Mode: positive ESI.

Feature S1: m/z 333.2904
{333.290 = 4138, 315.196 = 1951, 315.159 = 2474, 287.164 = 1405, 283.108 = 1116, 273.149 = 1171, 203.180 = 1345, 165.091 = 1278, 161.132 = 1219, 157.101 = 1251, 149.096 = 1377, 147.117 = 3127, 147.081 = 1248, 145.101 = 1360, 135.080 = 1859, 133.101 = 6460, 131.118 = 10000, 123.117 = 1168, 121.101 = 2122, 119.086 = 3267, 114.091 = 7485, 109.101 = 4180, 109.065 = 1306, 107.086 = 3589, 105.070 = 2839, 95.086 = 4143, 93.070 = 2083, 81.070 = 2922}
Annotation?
Small ions: 161.132 C12H17+, 149.096 C10H13O+, 147.117 C11H15+, 145.101 C11H13+, 135.080 C9H11O+, 133.101 C10H13+, 131.118 C6H15N2O+, 123.117 C9H15+, 121.101 C9H13+, 119.086 C9H11+, 114.091 C6H12NO+, 109.101 C8H13+, 109.065 C7H9O+, 107.086 C8H11+, 105.070 C8H9+, 95.086 C7H11+, 93.070 C7H9+, 81.070 C6H9+. Formula candidates: C21H37N2O+ 0.46. Retention 7.9 min.

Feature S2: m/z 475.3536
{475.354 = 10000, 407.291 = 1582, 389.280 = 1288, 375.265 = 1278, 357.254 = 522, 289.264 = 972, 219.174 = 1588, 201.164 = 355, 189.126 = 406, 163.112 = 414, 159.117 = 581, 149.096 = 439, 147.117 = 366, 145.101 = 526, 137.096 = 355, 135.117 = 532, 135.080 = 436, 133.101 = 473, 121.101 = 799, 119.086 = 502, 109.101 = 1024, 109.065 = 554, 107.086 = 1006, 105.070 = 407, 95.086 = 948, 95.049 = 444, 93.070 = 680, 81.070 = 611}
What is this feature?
Losses from the precursor: C5H8 to 407.291. Formula candidates: C28H47N2O4+ 0.84. Under C28H47N2O4+: peaks explained: 407.291 C23H39N2O4+, 389.280 C23H37N2O3+, 375.265 C22H35N2O3+, 357.254 C22H33N2O2+, 289.264 C19H33N2+, 219.174 C15H23O+, 201.164 C15H21+, 163.112 C11H15O+, 159.117 C12H15+, 149.096 C10H13O+, 147.117 C11H15+, 145.101 C11H13+, 137.096 C9H13O+, 135.117 C10H15+, 135.080 C9H11O+, 133.101 C10H13+, 121.101 C9H13+, 119.086 C9H11+, 109.101 C8H13+, 109.065 C7H9O+, 107.086 C8H11+, 105.070 C8H9+, 95.086 C7H11+, 95.049 C6H7O+, 93.070 C7H9+, 81.070 C6H9+. Retention 8.2 min.

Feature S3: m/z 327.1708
{295.144 = 10000 "C18H19N2O2+ (loss of CH4O)", 263.165 = 596, 252.138 = 6587 "C17H18NO+ (loss of C2H5NO2)", 251.154 = 2433 "C17H19N2+ (loss of C2H4O3)", 206.081 = 792 "C11H12NO3+ (loss of C8H11N)", 192.066 = 4790 "C10H10NO3+ (loss of C9H13N)", 175.112 = 421 "C12H15O+ (loss of C7H8N2O2)", 174.055 = 475 "C10H8NO2+ (loss of C9H15NO)", 162.091 = 4463 "C10H12NO+ (loss of C9H11NO2)", 156.110 = 1246, 155.107 = 1471 "C9H15O2+ (loss of C10H8N2O)", 148.076 = 9946 "C9H10NO+ (loss of C10H13NO2)", 145.101 = 418 "C11H13+ (loss of C8H10N2O3)", 133.101 = 467 "C10H13+ (loss of C9H10N2O3)", 131.086 = 422 "C10H11+ (loss of C9H12N2O3)", 130.065 = 9639 "C9H8N+ (loss of C10H15NO3)", 123.080 = 418 "C8H11O+", 121.101 = 473 "C9H13+", 119.086 = 729 "C9H11+", 113.096 = 491 "C7H13O+", 109.101 = 496 "C8H13+", 109.065 = 421 "C7H9O+", 107.086 = 660 "C8H11+", 105.070 = 4614 "C8H9+", 95.086 = 688 "C7H11+", 95.049 = 471 "C6H7O+", 93.070 = 420 "C7H9+", 81.070 = 616 "C6H9+"}
Annotation?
Tentatively COC(=O)NCCc1ccccc1C(=O)NCCc1ccccc1 or a related isomer (C19H22N2O3, [M+H]+). Likely class: Benzene and substituted derivatives. Retention 8.2 min.
Structure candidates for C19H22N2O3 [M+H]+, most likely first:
  COC(=O)NCCc1ccccc1C(=O)NCCc1ccccc1, p=37%
  not listed, p=63%

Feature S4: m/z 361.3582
{361.358 = 10000 "C24H45N2+ precursor", 343.190 = 423, 329.144 = 395, 301.153 = 709, 297.121 = 375, 290.284 = 576 "C20H36N+ (loss of C4H9N)", 269.127 = 398, 255.112 = 341, 227.120 = 756, 157.170 = 1636 "C9H21N2+", 149.133 = 1162 "C11H17+", 145.101 = 340 "C11H13+", 140.143 = 2000 "C9H18N+", 135.117 = 1099 "C10H15+", 135.080 = 332, 133.101 = 291 "C10H13+", 123.117 = 744 "C9H15+", 121.101 = 1001 "C9H13+", 119.086 = 338 "C9H11+", 109.101 = 1653 "C8H13+", 109.065 = 362, 107.086 = 1224 "C8H11+", 95.086 = 2094 "C7H11+", 93.070 = 760 "C7H9+", 86.097 = 319 "C5H12N+", 84.081 = 375 "C5H10N+", 81.070 = 2117 "C6H9+", 79.054 = 460 "C6H7+"}
Identity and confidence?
Tentative composition C24H45N2+. Retention 8.0 min.

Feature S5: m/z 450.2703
{433.233 = 709, 415.234 = 6567 "C21H35O8+ (loss of H2O + NH3)", 397.225 = 2059, 369.209 = 533, 309.242 = 540 "C19H33O3+ (loss of C2H7NO6)", 245.138 = 4263 "C12H21O5+", 227.128 = 10000 "C12H19O4+", 189.112 = 4827 "C9H17O4+", 171.101 = 1003 "C9H15O3+", 153.091 = 720 "C9H13O2+", 151.076 = 522 "C9H11O2+", 145.101 = 570 "C11H13+", 137.060 = 544 "C8H9O2+", 135.081 = 762 "C9H11O+", 125.096 = 4309 "C8H13O+", 119.086 = 520 "C9H11+", 109.101 = 793 "C8H13+", 109.065 = 692 "C7H9O+", 107.086 = 1437 "C8H11+", 105.070 = 544 "C8H9+", 99.044 = 484 "C5H7O2+", 97.101 = 2576 "C7H13+", 97.065 = 476 "C6H9O+", 95.086 = 901 "C7H11+", 95.049 = 638 "C6H7O+", 93.070 = 671 "C7H9+", 83.086 = 629 "C6H11+", 81.070 = 695 "C6H9+"}
Best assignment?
Tentative composition C21H40NO9+. Retention 8.0 min.

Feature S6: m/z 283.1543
{223.133 = 6411 "C13H19O3+ (loss of C2H4O2)", 205.122 = 2128 "C13H17O2+ (loss of C2H6O3)", 187.112 = 948 "C13H15O+ (loss of C2H8O4)", 181.122 = 4390 "C11H17O2+ (loss of C4H6O3)", 165.091 = 1099 "C10H13O2+ (loss of C5H10O3)", 163.112 = 294, 149.060 = 2874 "C9H9O2+ (loss of C6H14O3)", 145.101 = 1236 "C11H13+ (loss of C4H10O5)", 141.055 = 2421 "C7H9O3+ (loss of C8H14O2)", 139.112 = 869 "C9H15O+ (loss of C6H8O4)", 139.075 = 1558 "C8H11O2+ (loss of C7H12O3)", 135.117 = 211, 125.096 = 10000 "C8H13O+ (loss of C7H10O4)", 125.060 = 223, 121.101 = 473 "C9H13+ (loss of C6H10O5)", 107.086 = 4600 "C8H11+ (loss of C7H12O5)", 99.044 = 331, 97.028 = 318, 85.029 = 1953 "C4H5O2+ (loss of C11H18O3)", 83.086 = 1736 "C6H11+", 83.049 = 384, 81.070 = 236}
Identity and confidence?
Ion C15H23O5+, likely [M+H]+ of C15H22O5; structure open. Retention 7.9 min.

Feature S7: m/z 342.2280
{324.219 = 3669, 307.190 = 4302 "C18H27O4+ (loss of H2O + NH3)", 307.154 = 3767, 293.139 = 7271, 268.191 = 3989 "C15H26NO3+ (loss of C3H6O2)", 267.196 = 3740 "C16H27O3+ (loss of C2H5NO2)", 249.185 = 7563 "C16H25O2+ (loss of C2H7NO3)", 228.124 = 3127, 200.128 = 3401 "C10H18NO3+ (loss of C8H14O2)", 193.159 = 3701 "C13H21O+ (loss of C5H11NO4)", 189.112 = 10000 "C9H17O4+ (loss of C9H15NO)", 182.118 = 4668 "C10H16NO2+ (loss of C8H16O3)", 175.148 = 3354 "C13H19+ (loss of C5H13NO5)", 147.117 = 2834 "C11H15+ (loss of C7H17NO5)", 133.101 = 3008 "C10H13+", 125.096 = 8052 "C8H13O+", 123.080 = 3735 "C8H11O+", 121.101 = 3608 "C9H13+", 119.085 = 2935 "C9H11+", 111.081 = 2981 "C7H11O+", 109.101 = 4033 "C8H13+", 107.086 = 5630 "C8H11+", 97.101 = 3945 "C7H13+", 95.086 = 9028 "C7H11+", 93.070 = 3894 "C7H9+", 83.086 = 2944 "C6H11+", 81.070 = 3499 "C6H9+", 76.040 = 4702 "C2H6NO2+"}
What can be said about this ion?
Tentatively the lipid FA 16:2;O2 amide of glycine (C18H31NO5, [M+H]+). Retention 8.3 min.

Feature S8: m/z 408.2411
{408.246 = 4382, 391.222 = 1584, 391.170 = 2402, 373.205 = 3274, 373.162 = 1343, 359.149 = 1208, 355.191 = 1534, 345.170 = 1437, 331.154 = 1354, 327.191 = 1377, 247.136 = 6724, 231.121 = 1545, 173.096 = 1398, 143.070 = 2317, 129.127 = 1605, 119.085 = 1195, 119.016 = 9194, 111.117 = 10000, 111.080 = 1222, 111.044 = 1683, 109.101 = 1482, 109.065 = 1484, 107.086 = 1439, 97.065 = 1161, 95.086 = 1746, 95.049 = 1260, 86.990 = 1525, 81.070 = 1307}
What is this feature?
Formula candidates: C19H38NO6S+ 0.50. Under C19H38NO6S+: peaks explained: 373.205 C19H33O5S+, 247.136 C12H23O3S+, 173.096 C12H13O+, 143.070 C7H11O3+, 129.127 C8H17O+, 119.085 C9H11+, 119.016 C4H7O2S+, 111.117 C8H15+, 111.080 C7H11O+, 111.044 C6H7O2+, 109.101 C8H13+, 109.065 C7H9O+, 107.086 C8H11+, 97.065 C6H9O+, 95.086 C7H11+, 95.049 C6H7O+, 86.990 C3H3OS+, 81.070 C6H9+. Retention 8.0 min.

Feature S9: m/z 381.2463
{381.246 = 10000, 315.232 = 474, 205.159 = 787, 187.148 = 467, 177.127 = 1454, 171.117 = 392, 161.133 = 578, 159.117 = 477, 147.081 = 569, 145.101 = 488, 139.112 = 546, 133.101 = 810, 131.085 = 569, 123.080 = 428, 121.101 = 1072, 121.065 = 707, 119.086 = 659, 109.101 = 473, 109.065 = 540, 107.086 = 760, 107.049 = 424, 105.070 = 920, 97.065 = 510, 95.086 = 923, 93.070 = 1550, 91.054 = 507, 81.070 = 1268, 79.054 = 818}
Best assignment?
Small ions: 171.117 C13H15+, 161.133 C12H17+, 159.117 C12H15+, 145.101 C11H13+, 139.112 C9H15O+, 133.101 C10H13+, 131.085 C10H11+, 123.080 C8H11O+, 121.101 C9H13+, 121.065 C8H9O+, 119.086 C9H11+, 109.101 C8H13+, 109.065 C7H9O+, 107.086 C8H11+, 107.049 C7H7O+, 105.070 C8H9+, 97.065 C6H9O+, 95.086 C7H11+, 93.070 C7H9+, 91.054 C7H7+, 81.070 C6H9+, 79.054 C6H7+. Possible markers: 91.054 (benzyl or tropylium). Formula candidates: C22H37O3S+ 0.37. Retention 8.2 min.

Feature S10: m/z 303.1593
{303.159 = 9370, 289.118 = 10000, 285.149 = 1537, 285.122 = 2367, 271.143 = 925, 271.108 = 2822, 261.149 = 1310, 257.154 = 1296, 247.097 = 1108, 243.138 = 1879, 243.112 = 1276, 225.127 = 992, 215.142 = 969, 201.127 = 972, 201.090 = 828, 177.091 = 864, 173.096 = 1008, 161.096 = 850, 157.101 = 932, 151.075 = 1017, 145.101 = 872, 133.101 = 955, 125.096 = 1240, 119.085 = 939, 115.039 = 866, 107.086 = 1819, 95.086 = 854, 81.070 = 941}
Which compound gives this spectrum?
Tentative composition C18H23O4+. Retention 8.1 min.

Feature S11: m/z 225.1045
{225.105 = 3025 "C13H18ClO+ precursor", 207.138 = 902, 207.093 = 1786 "C13H16Cl+ (loss of H2O)", 193.122 = 2915, 189.127 = 4463 "C13H17O+ (loss of HCl)", 171.117 = 3701 "C13H15+ (loss of H3ClO)", 169.041 = 3047 "C9H10ClO+ (loss of C4H8)", 165.127 = 2029 "C11H17O+ (loss of C2HCl)", 165.091 = 959, 165.046 = 1699 "C10H10Cl+ (loss of C3H8O)", 161.133 = 654 "C12H17+ (loss of CHClO)", 156.093 = 887, 149.096 = 781 "C10H13O+ (loss of C3H5Cl)", 147.117 = 3235 "C11H15+ (loss of C2H3ClO)", 147.080 = 1923 "C10H11O+ (loss of C3H7Cl)", 145.101 = 786 "C11H13+ (loss of C2H5ClO)", 143.026 = 8799 "C7H8ClO+ (loss of C6H10)", 133.101 = 708 "C10H13+ (loss of C3H5ClO)", 129.010 = 868 "C6H6ClO+ (loss of C7H12)", 123.080 = 886 "C8H11O+ (loss of C5H7Cl)", 121.101 = 697 "C9H13+ (loss of C4H5ClO)", 119.086 = 1488 "C9H11+ (loss of C4H7ClO)", 109.101 = 10000 "C8H13+ (loss of C5H5ClO)", 107.086 = 1093 "C8H11+ (loss of C5H7ClO)", 105.070 = 1148 "C8H9+ (loss of C5H9ClO)", 99.044 = 707, 95.086 = 782 "C7H11+ (loss of C6H7ClO)", 81.070 = 738 "C6H9+ (loss of C7H9ClO)"}
What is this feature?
Ion C13H18ClO+, likely [M+H]+ of C13H17ClO; structure open. Retention 8.3 min.

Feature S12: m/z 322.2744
{322.274 = 10000 "C20H36NO2+ precursor", 305.174 = 1210, 287.164 = 855, 259.169 = 273, 254.212 = 7837 "C15H28NO2+ (loss of C5H8)", 252.196 = 3765 "C15H26NO2+ (loss of C5H10)", 245.154 = 288, 198.149 = 1838 "C11H20NO2+ (loss of C9H16)", 186.149 = 3877 "C10H20NO2+ (loss of C10H16)", 184.133 = 5024 "C10H18NO2+ (loss of C10H18)", 166.159 = 677 "C11H20N+ (loss of C9H16O2)", 155.107 = 346 "C9H15O2+ (loss of C11H21N)", 152.107 = 453 "C9H14NO+ (loss of C11H22O)", 151.075 = 253, 130.086 = 4282 "C6H12NO2+ (loss of C14H24)", 118.086 = 5366 "C5H12NO2+", 116.071 = 1210 "C5H10NO2+", 114.055 = 457 "C5H8NO2+", 109.101 = 324 "C8H13+", 109.065 = 289, 107.086 = 359 "C8H11+", 101.060 = 6846 "C5H9O2+", 98.060 = 1493 "C5H8NO+", 95.086 = 273, 86.060 = 296, 84.081 = 581 "C5H10N+", 84.045 = 380 "C4H6NO+", 81.070 = 320 "C6H9+"}
What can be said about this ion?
Ion C20H36NO2+, likely [M+H]+ of C20H35NO2; structure open. Retention 8.1 min.

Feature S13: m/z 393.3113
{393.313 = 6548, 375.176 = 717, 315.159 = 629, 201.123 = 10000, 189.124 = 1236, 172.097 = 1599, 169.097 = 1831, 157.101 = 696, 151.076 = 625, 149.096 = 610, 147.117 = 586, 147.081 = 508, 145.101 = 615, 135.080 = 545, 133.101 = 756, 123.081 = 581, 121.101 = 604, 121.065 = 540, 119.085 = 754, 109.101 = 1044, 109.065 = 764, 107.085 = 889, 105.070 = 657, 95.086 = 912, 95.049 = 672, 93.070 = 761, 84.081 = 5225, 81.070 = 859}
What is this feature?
Formula candidates: C23H41N2O3+ 0.84. Top candidate: [M+H]+ of C23H40N2O3. Under C23H41N2O3+: peaks explained: 201.123 C9H17N2O3+, 189.124 C8H17N2O3+, 172.097 C8H14NO3+, 169.097 C8H13N2O2+, 157.101 C12H13+, 151.076 C9H11O2+, 149.096 C10H13O+, 147.117 C11H15+, 147.081 C10H11O+, 145.101 C11H13+, 135.080 C9H11O+, 133.101 C10H13+, 123.081 C8H11O+, 121.101 C9H13+, 121.065 C8H9O+, 119.085 C9H11+, 109.101 C8H13+, 109.065 C7H9O+, 107.085 C8H11+, 105.070 C8H9+, 95.086 C7H11+, 95.049 C6H7O+, 93.070 C7H9+, 84.081 C5H10N+, 81.070 C6H9+. Retention 8.1 min.

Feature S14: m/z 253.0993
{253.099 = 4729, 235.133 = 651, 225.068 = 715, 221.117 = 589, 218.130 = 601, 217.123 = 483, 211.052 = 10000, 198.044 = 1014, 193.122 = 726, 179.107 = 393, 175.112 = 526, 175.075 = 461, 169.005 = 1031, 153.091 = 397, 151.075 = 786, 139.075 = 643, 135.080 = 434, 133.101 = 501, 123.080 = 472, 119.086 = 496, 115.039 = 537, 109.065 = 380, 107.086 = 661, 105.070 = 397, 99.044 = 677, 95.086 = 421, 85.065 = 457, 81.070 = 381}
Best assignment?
Reads as metal adduct ion. Retention 8.0 min.

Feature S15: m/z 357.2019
{357.207 = 1783, 282.170 = 1534 "C15H24NO4+ (loss of C2H5NO2)", 264.160 = 2444 "C15H22NO3+ (loss of C2H7NO3)", 254.175 = 7373 "C14H24NO3+ (loss of C3H5NO3)", 194.154 = 1155 "C12H20NO+ (loss of C5H9NO5)", 179.143 = 10000 "C12H19O+ (loss of C5H10N2O5)", 168.175 = 1971 "C11H22N+ (loss of C6H7NO6)", 161.132 = 2073 "C12H17+ (loss of C5H12N2O6)", 153.091 = 739 "C9H13O2+", 151.148 = 3220 "C11H19+", 149.096 = 732 "C10H13O+", 145.101 = 643 "C11H13+", 133.101 = 883 "C10H13+", 130.050 = 1306 "C5H8NO3+", 123.080 = 673 "C8H11O+", 121.101 = 809 "C9H13+", 119.086 = 1233 "C9H11+", 109.101 = 2710 "C8H13+", 109.065 = 4917 "C7H9O+", 107.085 = 1250 "C8H11+", 105.070 = 1010 "C8H9+", 104.034 = 5386 "C3H6NO3+", 95.086 = 7563 "C7H11+", 95.049 = 797 "C6H7O+", 93.070 = 913 "C7H9+", 83.086 = 1255 "C6H11+", 83.049 = 891 "C5H7O+", 81.070 = 3447 "C6H9+"}
Annotation?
Tentative composition C17H29N2O6+. Retention 8.1 min.

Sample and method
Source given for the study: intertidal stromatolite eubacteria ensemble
Instrument: Q Exactive
Setting: marine water
Site: S9
Extract: methanol (100%)
Material: pool water (dissolved organic matter)
Method: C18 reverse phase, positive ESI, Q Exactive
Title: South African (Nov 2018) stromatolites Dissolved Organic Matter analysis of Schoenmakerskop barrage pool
